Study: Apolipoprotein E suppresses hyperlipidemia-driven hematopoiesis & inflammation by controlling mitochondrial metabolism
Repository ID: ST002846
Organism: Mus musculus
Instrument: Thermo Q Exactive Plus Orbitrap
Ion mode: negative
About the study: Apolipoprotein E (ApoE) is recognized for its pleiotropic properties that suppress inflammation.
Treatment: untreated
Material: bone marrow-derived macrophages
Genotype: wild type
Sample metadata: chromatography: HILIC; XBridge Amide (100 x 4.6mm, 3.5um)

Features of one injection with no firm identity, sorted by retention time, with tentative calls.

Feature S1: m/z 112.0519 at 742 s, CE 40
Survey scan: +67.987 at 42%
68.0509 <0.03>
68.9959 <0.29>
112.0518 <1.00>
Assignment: Likely formula C4H7N3O ([M-H]-, ion C4H6N3O-).

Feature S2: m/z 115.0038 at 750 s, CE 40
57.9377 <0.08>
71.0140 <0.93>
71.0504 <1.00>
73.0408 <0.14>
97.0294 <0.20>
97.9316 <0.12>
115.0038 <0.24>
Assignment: Likely formula C4H4O4 ([M-H]-, ion C4H3O4-). The spectrum may be mixed.

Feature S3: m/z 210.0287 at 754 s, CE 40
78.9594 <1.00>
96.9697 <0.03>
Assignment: Likely Phosphocreatine, CN(CC(=O)O)C(=N)NP(=O)(O)O (C4H10N3O5P, [M-H]-). Class: Carboxylic acids and derivatives.
Annotated peaks: 78.9594 O3P- metaphosphate
Ranked candidates for C4H10N3O5P [M-H]-: Phosphocreatine, CN(CC(=O)O)C(=N)NP(=O)(O)O, p=75% | none of these, p=25%
